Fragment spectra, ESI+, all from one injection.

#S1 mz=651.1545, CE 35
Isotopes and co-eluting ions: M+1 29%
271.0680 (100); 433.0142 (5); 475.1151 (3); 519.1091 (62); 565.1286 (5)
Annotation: Composition C29H31O17+; not identified further. A better scan would help confirm this. RT = 2884 s

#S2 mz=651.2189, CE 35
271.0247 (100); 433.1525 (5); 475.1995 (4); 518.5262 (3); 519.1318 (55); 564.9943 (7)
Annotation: Tentative formulas, best first: C33H35N2O12+ 0.24. The spectrum may be mixed. RT = 2891 s

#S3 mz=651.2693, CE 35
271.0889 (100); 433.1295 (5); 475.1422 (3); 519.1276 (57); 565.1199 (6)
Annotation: Tentative formulas, best first: C39H40FN2O4S+ 0.45. The spectrum may be mixed. RT = 2893 s

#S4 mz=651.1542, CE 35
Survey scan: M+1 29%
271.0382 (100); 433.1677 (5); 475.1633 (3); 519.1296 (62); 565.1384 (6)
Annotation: Composition C29H31O17+; not identified further. A better scan would help confirm this. (p = 0.97). RT = 2905 s.
Peaks: 519.1296 = C28H23O10+

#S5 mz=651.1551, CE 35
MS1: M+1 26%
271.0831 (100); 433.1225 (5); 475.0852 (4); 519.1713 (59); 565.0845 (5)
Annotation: Composition C29H31O17+; not identified further. A better scan would help confirm this. RT = 2931 s

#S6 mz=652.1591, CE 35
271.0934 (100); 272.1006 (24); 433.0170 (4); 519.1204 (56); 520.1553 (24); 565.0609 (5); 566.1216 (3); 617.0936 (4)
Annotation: Composition C29H31O17+; not identified further. What was isolated is the M+1 isotope of that ion. The spectrum may be mixed. RT = 2934 s

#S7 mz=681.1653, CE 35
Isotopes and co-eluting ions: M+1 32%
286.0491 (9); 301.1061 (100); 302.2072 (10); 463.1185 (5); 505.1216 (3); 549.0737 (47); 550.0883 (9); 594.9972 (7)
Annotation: C30H33O18+; most likely C30H32O18 as [M+H]+. No structure assigned. A better scan would help confirm this. (p = 0.74). RT = 2944 s.
Peaks: 301.1061 = C17H17O5+; 549.0737 = C20H21O18+

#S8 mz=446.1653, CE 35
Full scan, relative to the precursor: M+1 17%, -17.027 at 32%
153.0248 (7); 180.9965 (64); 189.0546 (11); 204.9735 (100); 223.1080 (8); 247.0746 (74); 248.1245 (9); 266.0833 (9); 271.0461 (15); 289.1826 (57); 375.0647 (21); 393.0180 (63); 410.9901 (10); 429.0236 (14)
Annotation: Composition C19H28NO11+; not identified further. A better scan would help confirm this. Some main peaks are unassigned, so the spectrum may be mixed. RT = 2950 s

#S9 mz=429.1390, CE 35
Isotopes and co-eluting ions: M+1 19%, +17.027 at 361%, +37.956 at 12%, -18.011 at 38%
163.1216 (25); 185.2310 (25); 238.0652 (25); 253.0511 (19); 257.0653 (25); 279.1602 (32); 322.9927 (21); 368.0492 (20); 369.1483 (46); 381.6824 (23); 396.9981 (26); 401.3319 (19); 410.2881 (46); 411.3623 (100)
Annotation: Composition C19H25O11+; not identified further. This ion alone may not settle the call. Some main peaks are unassigned, so the spectrum may be mixed. RT = 2956 s

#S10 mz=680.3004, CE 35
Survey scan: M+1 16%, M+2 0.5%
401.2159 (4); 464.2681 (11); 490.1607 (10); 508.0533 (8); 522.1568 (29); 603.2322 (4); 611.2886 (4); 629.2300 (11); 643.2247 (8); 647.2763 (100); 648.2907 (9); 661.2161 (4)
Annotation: Not annotated. RT = 2959 s

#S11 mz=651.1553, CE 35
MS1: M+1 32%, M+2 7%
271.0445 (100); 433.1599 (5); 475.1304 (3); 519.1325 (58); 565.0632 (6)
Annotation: Composition C29H31O17+; not identified further. A better scan would help confirm this. (p = 0.97). RT = 2959 s.
Peaks: 271.0445 = C11H11O8+; 519.1325 = C21H27O15+

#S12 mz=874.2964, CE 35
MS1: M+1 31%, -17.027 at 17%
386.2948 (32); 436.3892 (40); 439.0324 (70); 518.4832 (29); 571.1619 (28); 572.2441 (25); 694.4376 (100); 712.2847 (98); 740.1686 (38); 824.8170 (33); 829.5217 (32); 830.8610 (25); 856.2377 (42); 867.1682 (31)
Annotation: Composition C38H52NO22+; not identified further. This ion alone may not settle the call. Some main peaks are unassigned, so the spectrum may be mixed. RT = 2965 s

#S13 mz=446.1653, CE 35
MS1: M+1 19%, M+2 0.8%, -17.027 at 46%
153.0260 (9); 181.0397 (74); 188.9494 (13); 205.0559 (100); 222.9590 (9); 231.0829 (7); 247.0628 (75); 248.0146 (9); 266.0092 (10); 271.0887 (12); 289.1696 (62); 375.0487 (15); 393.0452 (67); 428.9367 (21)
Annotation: Composition C19H28NO11+; not identified further. A better scan would help confirm this. Some main peaks are unassigned, so the spectrum may be mixed. RT = 2971 s

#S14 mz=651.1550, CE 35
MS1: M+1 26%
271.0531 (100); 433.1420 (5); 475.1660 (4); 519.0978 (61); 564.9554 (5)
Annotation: Composition C29H31O17+; not identified further. A better scan would help confirm this. (p = 0.98). RT = 2982 s.
Peaks: 519.0978 = C20H23O16+

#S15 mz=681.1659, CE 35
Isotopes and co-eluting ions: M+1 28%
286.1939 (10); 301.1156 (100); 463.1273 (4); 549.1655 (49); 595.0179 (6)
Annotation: Composition C30H33O18+; not identified further. A better scan would help confirm this. RT = 2989 s

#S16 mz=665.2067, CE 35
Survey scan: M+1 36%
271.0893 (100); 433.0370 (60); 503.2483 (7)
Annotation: Best ion formula, uncertain: C31H37O16+. A better scan would help confirm this. Some main peaks are unassigned, so the spectrum may be mixed. RT = 2990 s

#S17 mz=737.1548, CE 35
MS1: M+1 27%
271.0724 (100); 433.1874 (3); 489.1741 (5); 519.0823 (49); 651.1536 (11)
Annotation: Best ion formula, uncertain: C32H33O20+. A better scan would help confirm this. Some main peaks are unassigned, so the spectrum may be mixed. RT = 2997 s

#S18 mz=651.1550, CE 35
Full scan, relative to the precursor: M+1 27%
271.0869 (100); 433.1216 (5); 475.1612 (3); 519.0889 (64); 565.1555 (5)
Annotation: Composition C29H31O17+; not identified further. A better scan would help confirm this. Some main peaks are unassigned, so the spectrum may be mixed. RT = 3006 s

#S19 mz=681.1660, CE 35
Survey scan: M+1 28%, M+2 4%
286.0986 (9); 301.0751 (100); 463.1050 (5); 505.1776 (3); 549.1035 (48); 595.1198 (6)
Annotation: Best ion formula, uncertain: C30H33O18+. RT = 3014 s

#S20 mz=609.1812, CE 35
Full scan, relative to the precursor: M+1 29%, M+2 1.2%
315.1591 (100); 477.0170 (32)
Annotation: Best ion formula, uncertain: C28H33O15+. (p = 0.89). RT = 3014 s.
Possible structures for C28H32O15 [M+H]+ (probability): Diosmin, COc1ccc(-c2cc(=O)c3c(O)cc(OC4OC(COC5OC(C)C(O)C(O)C5O)C(O)C(O)C4O)cc3o2)cc1O (0.26); Spinosin, COc1cc2oc(-c3ccc(O)cc3)cc(=O)c2c(O)c1C1OC(CO)C(O)C(O)C1OC1OC(CO)C(O)C(O)C1O (0.03); not listed (0.71)
Peaks: 315.1591 = C19H23O4+

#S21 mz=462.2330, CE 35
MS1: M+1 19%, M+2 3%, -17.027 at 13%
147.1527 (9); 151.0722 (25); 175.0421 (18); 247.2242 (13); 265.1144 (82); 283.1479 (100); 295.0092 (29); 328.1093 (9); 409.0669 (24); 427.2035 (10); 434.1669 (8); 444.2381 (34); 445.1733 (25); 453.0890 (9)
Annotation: Best ion formula, uncertain: C21H36NO10+. A better scan would help confirm this. RT = 3015 s

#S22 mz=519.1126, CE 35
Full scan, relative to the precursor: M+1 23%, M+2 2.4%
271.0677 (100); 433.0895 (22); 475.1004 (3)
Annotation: Best ion formula, uncertain: C24H23O13+. A better scan would help confirm this. RT = 3015 s

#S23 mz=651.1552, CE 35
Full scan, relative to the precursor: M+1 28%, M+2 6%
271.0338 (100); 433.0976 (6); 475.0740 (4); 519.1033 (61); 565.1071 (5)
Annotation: Composition C29H31O17+; not identified further. A better scan would help confirm this. Some main peaks are unassigned, so the spectrum may be mixed. RT = 3032 s

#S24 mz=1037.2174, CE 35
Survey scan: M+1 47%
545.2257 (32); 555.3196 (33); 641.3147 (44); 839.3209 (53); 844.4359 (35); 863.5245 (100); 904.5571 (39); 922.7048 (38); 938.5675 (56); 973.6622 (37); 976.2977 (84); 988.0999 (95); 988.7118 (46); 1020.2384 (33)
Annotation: Composition C48H45O26+; not identified further. This ion alone may not settle the call. Some main peaks are unassigned, so the spectrum may be mixed. RT = 3034 s

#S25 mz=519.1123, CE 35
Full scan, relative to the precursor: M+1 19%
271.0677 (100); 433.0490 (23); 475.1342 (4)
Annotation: Composition C24H23O13+; not identified further. A better scan would help confirm this. RT = 3036 s

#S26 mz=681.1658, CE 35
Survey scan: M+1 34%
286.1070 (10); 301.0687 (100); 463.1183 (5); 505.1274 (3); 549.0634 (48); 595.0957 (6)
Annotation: Composition C30H33O18+; not identified further. A better scan would help confirm this. RT = 3042 s

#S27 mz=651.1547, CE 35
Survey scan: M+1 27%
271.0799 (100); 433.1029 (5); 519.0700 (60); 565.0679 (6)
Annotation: Composition C29H31O17+; not identified further. A better scan would help confirm this. RT = 3054 s

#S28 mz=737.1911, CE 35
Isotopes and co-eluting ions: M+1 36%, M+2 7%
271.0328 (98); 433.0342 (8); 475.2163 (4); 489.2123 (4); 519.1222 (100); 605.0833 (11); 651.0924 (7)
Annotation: Tentative formulas, best first: C27H38N4O18P+ 0.17. RT = 3057 s

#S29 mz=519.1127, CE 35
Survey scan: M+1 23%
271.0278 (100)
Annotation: Composition C24H23O13+; not identified further. A better scan would help confirm this. RT = 3062 s

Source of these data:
Listed for the study as a whole: Petroselinum crispum, blank sample
Instrument: LTQ-FT (Thermo Fisher Scientific)
Sample metadata: organism: Petroselinum crispum; cultivar: Paramount; tissue: shoot; treatment: greenhouse grown
Data set: LC-MS analysis of parsley
